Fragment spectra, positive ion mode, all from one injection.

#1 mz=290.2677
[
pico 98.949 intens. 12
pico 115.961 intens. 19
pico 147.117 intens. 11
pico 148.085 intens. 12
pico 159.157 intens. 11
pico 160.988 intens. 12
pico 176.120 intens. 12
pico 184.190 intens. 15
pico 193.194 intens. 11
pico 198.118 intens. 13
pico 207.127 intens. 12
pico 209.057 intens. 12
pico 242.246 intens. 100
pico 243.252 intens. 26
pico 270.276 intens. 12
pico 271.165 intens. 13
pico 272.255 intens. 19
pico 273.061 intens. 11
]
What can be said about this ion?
Tentative composition C16H36NO3+. Much of the strong signal is not assigned to this ion. RT = 121 s

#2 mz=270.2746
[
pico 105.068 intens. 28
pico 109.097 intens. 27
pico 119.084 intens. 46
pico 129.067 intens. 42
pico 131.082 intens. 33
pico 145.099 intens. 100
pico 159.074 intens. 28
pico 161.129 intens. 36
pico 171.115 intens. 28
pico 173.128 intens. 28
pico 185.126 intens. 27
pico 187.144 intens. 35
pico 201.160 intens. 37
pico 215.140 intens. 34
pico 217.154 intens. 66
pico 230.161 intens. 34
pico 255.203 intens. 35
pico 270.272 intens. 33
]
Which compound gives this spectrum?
Unassigned. RT = 169 s

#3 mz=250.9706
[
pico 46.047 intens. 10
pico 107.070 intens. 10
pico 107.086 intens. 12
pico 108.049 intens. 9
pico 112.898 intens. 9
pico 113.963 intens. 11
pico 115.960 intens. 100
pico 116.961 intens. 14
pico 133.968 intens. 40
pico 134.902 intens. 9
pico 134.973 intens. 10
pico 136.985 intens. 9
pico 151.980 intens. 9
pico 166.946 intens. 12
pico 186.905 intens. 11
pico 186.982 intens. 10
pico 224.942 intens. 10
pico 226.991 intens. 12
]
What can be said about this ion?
Unassigned. RT = 545 s

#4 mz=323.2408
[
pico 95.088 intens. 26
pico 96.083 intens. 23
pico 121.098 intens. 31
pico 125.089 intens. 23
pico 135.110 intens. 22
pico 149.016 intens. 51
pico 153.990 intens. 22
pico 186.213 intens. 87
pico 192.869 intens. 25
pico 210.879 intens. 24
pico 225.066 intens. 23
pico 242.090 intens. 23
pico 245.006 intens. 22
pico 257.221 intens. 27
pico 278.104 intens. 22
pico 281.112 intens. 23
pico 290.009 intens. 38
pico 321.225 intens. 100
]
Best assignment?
Tentative composition C16H35O6+. The call may need more than this one scan. Much of the strong signal is not assigned to this ion. RT = 152 s

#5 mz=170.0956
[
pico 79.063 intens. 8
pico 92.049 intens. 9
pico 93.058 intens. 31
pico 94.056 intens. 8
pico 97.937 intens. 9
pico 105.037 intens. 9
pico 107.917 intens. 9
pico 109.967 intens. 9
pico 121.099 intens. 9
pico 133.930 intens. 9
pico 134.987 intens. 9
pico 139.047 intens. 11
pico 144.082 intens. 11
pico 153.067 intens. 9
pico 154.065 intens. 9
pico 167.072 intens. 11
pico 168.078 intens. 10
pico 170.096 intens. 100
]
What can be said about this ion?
Mass differences fit C6H6 to 92.049. Ion formula C12H12N+; adduct and structure open. RT = 136 s

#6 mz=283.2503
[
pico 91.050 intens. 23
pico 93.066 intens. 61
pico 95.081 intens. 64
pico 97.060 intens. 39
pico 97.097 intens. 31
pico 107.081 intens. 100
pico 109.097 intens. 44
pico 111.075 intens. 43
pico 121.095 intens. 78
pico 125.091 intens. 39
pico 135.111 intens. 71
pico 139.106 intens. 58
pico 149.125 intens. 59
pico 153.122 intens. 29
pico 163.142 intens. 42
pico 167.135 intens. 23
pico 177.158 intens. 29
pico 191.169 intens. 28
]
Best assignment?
No confident match or formula. RT = 151 s

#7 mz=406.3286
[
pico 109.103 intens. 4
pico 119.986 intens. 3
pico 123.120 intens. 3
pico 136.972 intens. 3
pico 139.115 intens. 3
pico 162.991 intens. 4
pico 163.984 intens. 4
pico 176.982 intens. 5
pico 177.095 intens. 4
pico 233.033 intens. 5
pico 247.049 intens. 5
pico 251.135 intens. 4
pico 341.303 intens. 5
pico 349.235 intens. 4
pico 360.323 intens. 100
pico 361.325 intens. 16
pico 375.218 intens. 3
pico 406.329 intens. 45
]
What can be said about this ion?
Mass differences fit CH2O2 to 360.323. Tentative composition C25H44NO3+. RT = 172 s

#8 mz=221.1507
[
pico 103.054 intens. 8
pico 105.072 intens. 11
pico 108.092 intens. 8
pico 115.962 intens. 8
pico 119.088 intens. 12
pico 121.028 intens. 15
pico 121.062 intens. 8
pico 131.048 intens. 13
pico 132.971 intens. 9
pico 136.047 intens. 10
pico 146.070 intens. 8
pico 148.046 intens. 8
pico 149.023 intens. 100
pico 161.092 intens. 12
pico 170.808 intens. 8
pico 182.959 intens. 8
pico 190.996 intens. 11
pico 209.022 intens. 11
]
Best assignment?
Tentative composition C12H22NaO2+. The call may need more than this one scan. Much of the strong signal is not assigned to this ion. RT = 126 s

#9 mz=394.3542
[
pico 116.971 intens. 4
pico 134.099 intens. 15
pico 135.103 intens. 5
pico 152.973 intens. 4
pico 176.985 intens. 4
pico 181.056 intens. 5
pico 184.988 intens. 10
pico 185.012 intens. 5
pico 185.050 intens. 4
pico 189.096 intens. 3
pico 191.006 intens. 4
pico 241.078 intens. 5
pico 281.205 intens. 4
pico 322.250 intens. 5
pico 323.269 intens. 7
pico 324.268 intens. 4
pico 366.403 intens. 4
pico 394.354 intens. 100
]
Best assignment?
Tentative composition C21H48NO5+. The call may need more than this one scan. RT = 1143 s

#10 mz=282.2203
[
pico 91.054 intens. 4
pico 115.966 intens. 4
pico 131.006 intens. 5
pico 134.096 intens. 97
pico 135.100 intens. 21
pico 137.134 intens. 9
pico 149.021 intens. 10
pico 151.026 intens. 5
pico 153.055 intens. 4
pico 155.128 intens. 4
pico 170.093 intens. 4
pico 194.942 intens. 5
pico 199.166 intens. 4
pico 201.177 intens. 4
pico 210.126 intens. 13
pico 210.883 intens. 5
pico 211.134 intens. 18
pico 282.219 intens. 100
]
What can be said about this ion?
Likely DBDPA, CC(C)(C)c1ccc(Nc2ccc(C(C)(C)C)cc2)cc1 or a close isomer (C20H27N, [M+H]+). Class: Benzene and substituted derivatives. RT = 171 s.
Structure candidates for C20H27N [M+H]+, most likely first: DBDPA, CC(C)(C)c1ccc(Nc2ccc(C(C)(C)C)cc2)cc1 (0.43); N-phenyl-4-(2,4,4-trimethylpentan-2-yl)aniline, CC(C)(C)CC(C)(C)c1ccc(Nc2ccccc2)cc1 (0.24); none of these (0.33)

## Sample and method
MS platform: maXis
This injection: method: organic extract, maXis; run type: blank
Dataset: Human dataset
Repository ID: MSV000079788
